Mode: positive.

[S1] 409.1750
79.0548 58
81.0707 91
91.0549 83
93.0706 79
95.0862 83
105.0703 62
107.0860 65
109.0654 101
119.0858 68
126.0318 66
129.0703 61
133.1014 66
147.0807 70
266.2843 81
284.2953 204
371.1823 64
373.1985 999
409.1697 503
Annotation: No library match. No confident formula. Mass differences fit HCl to 373.1985. Small ions: 133.1014 C10H13+, 129.0703 C10H9+, 119.0858 C9H11+, 109.0654 C7H9O+, 107.0860 C8H11+, 105.0703 C8H9+, 95.0862 C7H11+, 93.0706 C7H9+, 91.0549 C7H7+, 79.0548 C6H7+. Retention time: 9.2 min.

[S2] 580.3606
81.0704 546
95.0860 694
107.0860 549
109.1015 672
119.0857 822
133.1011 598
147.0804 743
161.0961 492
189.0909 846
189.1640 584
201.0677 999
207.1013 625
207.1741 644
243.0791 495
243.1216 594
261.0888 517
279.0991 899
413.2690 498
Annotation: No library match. Formula candidates: C28H55NO9P+ 0.64. The first would be C28H54NO9P as [M+H]+. If C28H55NO9P+: peaks explained: 413.2690 C26H37O4+, 279.0991 C11H20O6P+, 261.0888 C11H18O5P+, 243.0791 C11H16O4P+, 207.1741 C14H23O+, 207.1013 C12H15O3+, 201.0677 C9H14O3P+, 189.1640 C14H21+, 189.0909 C12H13O2+, 161.0961 C11H13O+, 147.0804 C10H11O+, 133.1011 C10H13+, 119.0857 C9H11+, 109.1015 C8H13+, 107.0860 C8H11+, 95.0860 C7H11+, 81.0704 C6H9+. Retention time: 9.7 min.

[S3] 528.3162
81.0704 398 C6H9+
91.0547 418 C7H7+
93.0704 465 C7H9+
95.0860 397 C7H11+
105.0703 488 C8H9+
119.0857 482 C9H11+
121.1014 406 C9H13+
131.0856 615 C10H11+
133.1012 516 C10H13+
145.1012 577 C11H13+
159.1168 516 C12H15+
161.1324 331 C12H17+
173.1325 586 C13H17+
213.1637 328 C16H21+
215.1793 999 C16H23+
229.1949 461 C17H25+
239.1792 639 C18H23+
257.1899 545 C18H25O+
Annotation: Tentative composition C27H46NO9+. Confidence 0.60. Retention time: 9.7 min.

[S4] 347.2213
81.0705 601 C6H9+
91.0546 515 C7H7+
93.0705 537 C7H9+
105.0703 690 C8H9+
109.0652 490 C7H9O+
109.1014 530 C8H13+
119.0857 647 C9H11+
133.1014 507 C10H13+
145.1014 532 C11H13+
149.0597 763 C9H9O2+
165.1274 482 C11H17O+
191.0701 813 C11H11O3+
207.1377 588 C13H19O2+
219.0655 505 C12H11O4+
273.1125 539
311.1638 570
329.1746 999
347.2207 876 C21H31O4+ (precursor)
Annotation: C21H31O4+; most likely C21H30O4 as [M+H]+. No structure assigned. Confidence 0.87. Retention time: 9.5 min.

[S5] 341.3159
79.0549 102 C6H7+
81.0705 143 C6H9+
91.0547 119 C7H7+
93.0704 145 C7H9+
105.0703 137 C8H9+
107.0860 110 C8H11+
109.0652 104 C7H9O+
117.0704 100 C9H9+
119.0858 109 C9H11+
129.0700 91 C10H9+
131.0855 137 C10H11+
133.1011 112 C10H13+
143.0858 86 C11H11+
145.1012 113 C11H13+
198.1852 979 C12H24NO+
215.2118 999 C12H27N2O+
323.2010 118
341.3162 540 C20H41N2O2+ (precursor)
Annotation: C20H41N2O2+; most likely C20H40N2O2 as [M+H]+. No structure assigned. Confidence 0.90. Retention time: 9.6 min.
Ranked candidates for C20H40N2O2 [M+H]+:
N-[4-(octanoylamino)butyl]octanamide, CCCCCCCC(=O)NCCCCNC(=O)CCCCCCC (0.17)
other (0.83)

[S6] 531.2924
75.0447 564 C3H7O2+
81.0341 446 C5H5O+
81.0705 94 C6H9+
85.0290 114 C4H5O2+
85.1019 170 C6H13+
91.0546 82 C7H7+
93.0704 74 C7H9+
98.9847 979 H4O4P+
99.0446 106 C5H7O2+
107.0860 79 C8H11+
109.0288 623 C6H5O2+
127.0392 180 C6H7O3+
145.0496 73 C6H9O4+
155.0109 120 C3H8O5P+
163.0604 267 C6H11O5+
261.0369 999 C6H14O9P+
271.2630 230 C17H35O2+
369.2413 84 C17H38O6P+
Annotation: Tentatively the lipid LPI O-14:0 (C23H47O11P, [M+H]+). Confidence 0.66. Retention time: 9.5 min.

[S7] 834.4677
81.0704 80 C6H9+
83.0861 57 C6H11+
85.0290 277 C4H5O2+
85.1019 40
91.0395 242 C3H7O3+
95.0860 108 C7H11+
97.0289 196 C5H5O2+
97.1017 39
109.1012 59 C8H13+
123.1171 58 C9H15+
127.0391 173 C6H7O3+
145.0497 248 C6H9O4+
163.0602 223 C6H11O5+
239.2368 166 C16H31O+
257.2476 52 C16H33O2+
313.2735 999 C19H37O3+
331.2839 334 C19H39O4+
Annotation: C37H72NO19+; most likely C37H68O19 as [M+NH4]+. No structure assigned. Class: Glycerolipids. Confidence 0.87. Retention time: 9.8 min.

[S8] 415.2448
79.0548 57 C6H7+
81.0705 68 C6H9+
91.0548 65 C7H7+
93.0703 79 C7H9+
95.0859 48 C7H11+
105.0703 83 C8H9+
107.0860 62 C8H11+
109.0649 48 C7H9O+
117.0702 50 C9H9+
119.0858 165 C9H11+
131.0856 64 C10H11+
133.1013 60 C10H13+
135.0804 49 C9H11O+
140.0376 91
145.1017 47 C11H13+
374.2339 65
379.1865 112
415.2472 999 C23H36NaO5+ (precursor)
Annotation: C23H36NaO5+; most likely C23H36O5 as [M+Na]+. No structure assigned. Confidence 0.81. Retention time: 9.7 min.

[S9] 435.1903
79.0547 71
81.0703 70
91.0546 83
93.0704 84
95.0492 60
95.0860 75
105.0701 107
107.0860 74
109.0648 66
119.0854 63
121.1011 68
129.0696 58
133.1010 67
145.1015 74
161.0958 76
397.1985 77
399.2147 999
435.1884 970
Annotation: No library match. No confident formula. Mass differences fit HCl to 399.2147. Small ions: 145.1015 C11H13+, 133.1010 C10H13+, 129.0696 C10H9+, 121.1011 C9H13+, 119.0854 C9H11+, 109.0648 C7H9O+, 107.0860 C8H11+, 105.0701 C8H9+, 95.0860 C7H11+, 95.0492 C6H7O+, 93.0704 C7H9+, 91.0546 C7H7+, 81.0703 C6H9+, 79.0547 C6H7+. Retention time: 9.7 min.

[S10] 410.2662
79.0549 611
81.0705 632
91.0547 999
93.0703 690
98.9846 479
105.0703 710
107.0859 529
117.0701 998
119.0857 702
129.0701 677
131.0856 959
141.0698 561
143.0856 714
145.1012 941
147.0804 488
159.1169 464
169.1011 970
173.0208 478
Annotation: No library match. Formula candidates: C19H41NO6P+ 0.70. The first would be C19H40NO6P as [M+H]+. If C19H41NO6P+: fragments: 173.0208 C3H10O6P+, 169.1011 C13H13+, 159.1169 C12H15+, 147.0804 C10H11O+, 145.1012 C11H13+, 143.0856 C11H11+, 141.0698 C11H9+, 131.0856 C10H11+, 129.0701 C10H9+, 119.0857 C9H11+, 117.0701 C9H9+, 107.0859 C8H11+, 105.0703 C8H9+, 98.9846 H4O4P+, 93.0703 C7H9+, 91.0547 C7H7+, 81.0705 C6H9+, 79.0549 C6H7+. Retention time: 9.5 min.

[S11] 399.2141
79.0550 47 C6H7+
81.0705 64 C6H9+
91.0550 41 C7H7+
93.0707 47 C7H9+
95.0862 50 C7H11+
105.0703 54 C8H9+
107.0861 58 C8H11+
109.0650 56 C7H9O+
109.1015 211 C8H13+
117.0707 41 C9H9+
119.0860 51 C9H11+
131.0861 43 C10H11+
143.0859 37 C11H11+
145.1019 44 C11H13+
226.2172 44
257.1523 37 C15H22NaO2+
325.1415 36 C18H22NaO4+ loss of C4H10O
399.2166 999 C22H32NaO5+ (precursor)
Annotation: Tentative composition C22H32NaO5+. Confidence 0.65. Retention time: 9.3 min.

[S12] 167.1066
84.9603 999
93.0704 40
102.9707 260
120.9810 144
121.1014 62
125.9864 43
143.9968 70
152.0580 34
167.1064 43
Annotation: Tentative composition C10H15O2+. Some main peaks are unassigned, so the spectrum may be mixed. Retention time: 9.2 min.

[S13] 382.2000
81.0705 111 C6H9+
91.0547 327 C7H7+
93.0703 155 C7H9+
105.0701 175 C8H9+
107.0860 153 C8H11+
109.0650 146 C7H9O+
117.0702 135 C9H9+
119.0857 110 C9H11+
129.0698 114 C10H9+
131.0856 208 C10H11+
133.0648 161 C9H9O+
133.1009 109 C10H13+
135.0806 120 C9H11O+
149.0962 210 C10H13O+
155.0853 233 C12H11+
159.0809 143 C11H11O+
177.0909 154 C11H13O2+
382.2035 999 C23H28NO4+ (precursor)
Annotation: Tentative composition C23H28NO4+. Another ion of the same compound would help confirm this. Confidence 0.80. Retention time: 9.5 min.

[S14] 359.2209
79.0549 567 C6H7+
81.0704 671 C6H9+
91.0547 693 C7H7+
93.0704 587 C7H9+
95.0860 358 C7H11+
105.0703 579 C8H9+
109.0651 403 C7H9O+
117.0700 453 C9H9+
119.0858 600 C9H11+
129.0700 382 C10H9+
131.0855 598 C10H11+
133.1014 480 C10H13+
143.0855 365 C11H11+
145.1015 448 C11H13+
157.1009 346 C12H13+
169.1014 427 C13H13+
226.2163 862
359.2203 999 C22H31O4+ (precursor)
Annotation: C22H31O4+; most likely C22H30O4 as [M+H]+. No structure assigned. Confidence 0.95. Retention time: 9.3 min.
Ranked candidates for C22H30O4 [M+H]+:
Canrenoic acid, CC12CCC(=O)C=C1C=CC1C2CCC2(C)C1CCC2(O)CCC(=O)O (0.24)
13-epi-13-J4-NeuroP, CCC1C(=O)C=CC1C=CC(O)CC=CCC=CCC=CCCC(=O)O (0.04)
other (0.72)

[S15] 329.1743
98.9846 625
107.0495 119 C7H7O+
119.0858 151 C9H11+
121.0650 150 C8H9O+
133.1014 153 C10H13+
157.1012 199 C12H13+
185.0966 117 C13H13O+
213.0911 231 C14H13O2+
223.1479 206 C17H19+
227.1068 421 C15H15O2+
255.1015 428 C16H15O3+ loss of C4H10O
265.1587 202 C19H21O+ loss of CH2O2 + H2O
269.1533 147 C18H21O2+ loss of C2H4O2
273.1123 227 C16H17O4+ loss of C4H8
283.1697 234 C19H23O2+ loss of CH2O2
293.1533 176 C20H21O2+ loss of 2 H2O
311.1642 424 C20H23O3+ loss of H2O
329.1742 999 C20H25O4+ (precursor)
Annotation: The ion is C20H25O4+. Confidence 1.00. Retention time: 9.5 min.

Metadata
Source given for the study: environmental samples
MS platform: Q Exactive
Method: IODA acquisition, positive mode
Material: seawater dissolved organic matter
Project: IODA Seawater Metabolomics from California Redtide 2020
